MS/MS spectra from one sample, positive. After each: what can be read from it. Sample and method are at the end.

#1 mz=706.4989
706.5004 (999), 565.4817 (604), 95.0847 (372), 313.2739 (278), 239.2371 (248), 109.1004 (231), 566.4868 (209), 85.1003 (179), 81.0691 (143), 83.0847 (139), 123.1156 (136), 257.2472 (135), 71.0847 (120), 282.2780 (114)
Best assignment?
Precursor loses C2H8NO4P to 565.4817. Peaks explained: 565.4817 C35H65O5+, 95.0847 C7H11+. [M+H]+ of C37H72NO9P; a weak lead is CCCCCCCCCCCCCCCC(=O)NCCOP(=O)(O)OCC(COC(=O)CCCCC)OC(=O)CCCCCCCCC or something close to it. Observed at 19.2 min.

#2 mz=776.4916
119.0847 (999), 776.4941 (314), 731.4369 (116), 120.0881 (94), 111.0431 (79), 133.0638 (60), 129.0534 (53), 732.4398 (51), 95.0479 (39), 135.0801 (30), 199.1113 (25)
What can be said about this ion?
Precursor loses C2H7N to 731.4369. Fragments with one fitting formula: 119.0847 C9H11+. Observed at 19.3 min.

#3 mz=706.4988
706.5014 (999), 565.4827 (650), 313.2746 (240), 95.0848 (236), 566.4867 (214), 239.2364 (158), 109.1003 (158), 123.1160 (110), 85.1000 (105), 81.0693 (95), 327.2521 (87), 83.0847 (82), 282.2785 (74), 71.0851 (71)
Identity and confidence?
Precursor loses C2H8NO4P to 565.4827. Fragment formulas: 239.2364 C16H31O+, 95.0848 C7H11+. Ion formula C37H73NO9P+; adduct and structure open. Likely class: Glycerophospholipids. Observed at 19.3 min.

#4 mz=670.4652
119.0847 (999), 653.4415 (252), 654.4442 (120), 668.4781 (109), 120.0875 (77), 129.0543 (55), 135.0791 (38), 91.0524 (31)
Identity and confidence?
Fragment formulas: 129.0543 C6H9O3+, 119.0847 C9H11+. Ion formula probably C40H64NO7+. Observed at 19.4 min.

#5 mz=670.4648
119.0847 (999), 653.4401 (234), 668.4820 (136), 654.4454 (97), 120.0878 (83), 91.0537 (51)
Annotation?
Precursor loses NH3 to 653.4401. Main product ions: 653.4401 C40H61O7+, 119.0847 C9H11+, 91.0537 C7H7+. Ion formula probably C40H64NO7+. Observed at 19.4 min.

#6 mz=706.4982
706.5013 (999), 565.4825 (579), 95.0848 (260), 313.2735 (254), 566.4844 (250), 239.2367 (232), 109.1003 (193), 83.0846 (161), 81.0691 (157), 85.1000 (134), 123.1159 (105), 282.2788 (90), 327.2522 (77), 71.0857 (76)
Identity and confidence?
Fragments: 239.2367 C16H31O+, 109.1003 C8H13+, 95.0848 C7H11+. Ion formula C37H73NO9P+; adduct and structure open. Observed at 19.5 min.

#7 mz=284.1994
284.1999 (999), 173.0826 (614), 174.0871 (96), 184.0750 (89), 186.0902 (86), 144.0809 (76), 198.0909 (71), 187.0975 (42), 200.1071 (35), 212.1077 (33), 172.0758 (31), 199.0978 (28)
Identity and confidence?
Peaks explained: 198.0909 C13H12NO+, 186.0902 C12H12NO+, 184.0750 C12H10NO+, 144.0809 C10H10N+. [M+H]+ of C19H25NO; best candidate, uncertain: 3-methyl-2-[(E)-non-2-enyl]-1H-quinolin-4-one, CCCCCCC=CCc1[nH]c2ccccc2c(=O)c1C. Observed at 19.5 min.
Possible structures for C19H25NO [M+H]+ (probability): 3-methyl-2-[(E)-non-2-enyl]-1H-quinolin-4-one, CCCCCCC=CCc1[nH]c2ccccc2c(=O)c1C (0.62); 2-methyl-3-[(Z)-non-2-enyl]-1H-quinolin-4-one, CCCCCCC=CCc1c(C)[nH]c2ccccc2c1=O (0.06); something else (0.32)

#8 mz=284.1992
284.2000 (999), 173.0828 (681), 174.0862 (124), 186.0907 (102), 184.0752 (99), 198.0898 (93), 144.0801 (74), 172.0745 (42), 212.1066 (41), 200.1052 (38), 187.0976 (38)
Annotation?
Peaks explained: 198.0898 C13H12NO+, 186.0907 C12H12NO+, 184.0752 C12H10NO+. [M+H]+ of C19H25NO; best candidate, uncertain: 3-methyl-2-[(E)-non-2-enyl]-1H-quinolin-4-one, CCCCCCC=CCc1[nH]c2ccccc2c(=O)c1C. Observed at 19.6 min.
Possible structures for C19H25NO [M+H]+ (probability): 3-methyl-2-[(E)-non-2-enyl]-1H-quinolin-4-one, CCCCCCC=CCc1[nH]c2ccccc2c(=O)c1C (0.62); 2-methyl-3-[(Z)-non-2-enyl]-1H-quinolin-4-one, CCCCCCC=CCc1c(C)[nH]c2ccccc2c1=O (0.06); something else (0.32)

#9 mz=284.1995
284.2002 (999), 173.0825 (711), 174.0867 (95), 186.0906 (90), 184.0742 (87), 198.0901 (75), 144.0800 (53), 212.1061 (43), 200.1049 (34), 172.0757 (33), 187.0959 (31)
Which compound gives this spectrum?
[M+H]+ of C19H25NO; best candidate, uncertain: 3-methyl-2-[(E)-non-2-enyl]-1H-quinolin-4-one, CCCCCCC=CCc1[nH]c2ccccc2c(=O)c1C. Observed at 19.6 min.
Possible structures for C19H25NO [M+H]+ (probability): 3-methyl-2-[(E)-non-2-enyl]-1H-quinolin-4-one, CCCCCCC=CCc1[nH]c2ccccc2c(=O)c1C (0.62); 2-methyl-3-[(Z)-non-2-enyl]-1H-quinolin-4-one, CCCCCCC=CCc1c(C)[nH]c2ccccc2c1=O (0.06); something else (0.32)

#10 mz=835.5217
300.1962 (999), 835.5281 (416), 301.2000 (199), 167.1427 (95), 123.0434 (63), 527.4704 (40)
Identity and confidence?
Fragments with one fitting formula: 167.1427 C11H19O+, 123.0434 C7H7O2+. Observed at 19.7 min.

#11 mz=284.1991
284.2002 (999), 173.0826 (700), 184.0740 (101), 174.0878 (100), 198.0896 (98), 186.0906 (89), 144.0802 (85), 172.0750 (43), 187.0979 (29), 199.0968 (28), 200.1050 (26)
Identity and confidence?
Fragments: 198.0896 C13H12NO+, 184.0740 C12H10NO+. [M+H]+ of C19H25NO; best candidate, uncertain: 3-methyl-2-[(E)-non-2-enyl]-1H-quinolin-4-one, CCCCCCC=CCc1[nH]c2ccccc2c(=O)c1C. Observed at 19.8 min.
Possible structures for C19H25NO [M+H]+ (probability): 3-methyl-2-[(E)-non-2-enyl]-1H-quinolin-4-one, CCCCCCC=CCc1[nH]c2ccccc2c(=O)c1C (0.62); 2-methyl-3-[(Z)-non-2-enyl]-1H-quinolin-4-one, CCCCCCC=CCc1c(C)[nH]c2ccccc2c1=O (0.06); something else (0.32)

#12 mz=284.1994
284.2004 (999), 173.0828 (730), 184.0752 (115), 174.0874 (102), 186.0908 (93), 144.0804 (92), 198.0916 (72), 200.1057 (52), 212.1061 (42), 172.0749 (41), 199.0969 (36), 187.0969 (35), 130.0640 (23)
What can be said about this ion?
Peaks explained: 186.0908 C12H12NO+, 184.0752 C12H10NO+, 144.0804 C10H10N+. [M+H]+ of C19H25NO; best candidate, uncertain: 3-methyl-2-[(E)-non-2-enyl]-1H-quinolin-4-one, CCCCCCC=CCc1[nH]c2ccccc2c(=O)c1C. Observed at 19.8 min.
Possible structures for C19H25NO [M+H]+ (probability): 3-methyl-2-[(E)-non-2-enyl]-1H-quinolin-4-one, CCCCCCC=CCc1[nH]c2ccccc2c(=O)c1C (0.62); 2-methyl-3-[(Z)-non-2-enyl]-1H-quinolin-4-one, CCCCCCC=CCc1c(C)[nH]c2ccccc2c1=O (0.06); something else (0.32)

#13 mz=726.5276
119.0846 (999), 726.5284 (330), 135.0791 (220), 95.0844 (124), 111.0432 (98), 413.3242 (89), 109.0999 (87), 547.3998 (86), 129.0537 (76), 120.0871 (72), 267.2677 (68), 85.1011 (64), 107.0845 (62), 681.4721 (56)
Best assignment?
Fragments with one fitting formula: 129.0537 C6H9O3+, 119.0846 C9H11+, 109.0999 C8H13+, 95.0844 C7H11+, 85.1011 C6H13+. Ranked ion formulas (unconfirmed): C44H72NO7+ 0.34. Observed at 19.9 min.

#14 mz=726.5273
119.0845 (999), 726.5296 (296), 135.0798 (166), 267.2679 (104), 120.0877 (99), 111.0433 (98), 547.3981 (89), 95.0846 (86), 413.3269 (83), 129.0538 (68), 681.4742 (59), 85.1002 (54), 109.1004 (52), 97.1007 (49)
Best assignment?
Ranked ion formulas (unconfirmed): C44H72NO7+ 0.56. Top candidate: [M+H]+ of C44H71NO7. If C44H72NO7+: fragment formulas: 267.2679 C18H35O+, 135.0798 C9H11O+, 119.0845 C9H11+, 111.0433 C6H7O2+. Observed at 19.9 min.

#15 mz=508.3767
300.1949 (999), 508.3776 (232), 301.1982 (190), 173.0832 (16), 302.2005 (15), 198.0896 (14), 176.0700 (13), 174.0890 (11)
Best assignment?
Ranked ion formulas (unconfirmed): C33H50NO3+ 0.24. Observed at 20.0 min.

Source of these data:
Source: Burkholderia
Instrument: impact
Extract: ethyl acetate
Strain: Burkholderia thailandensis E264
Medium: LB
Time: 48 h
Study: Burkholderia trimethoprim LB
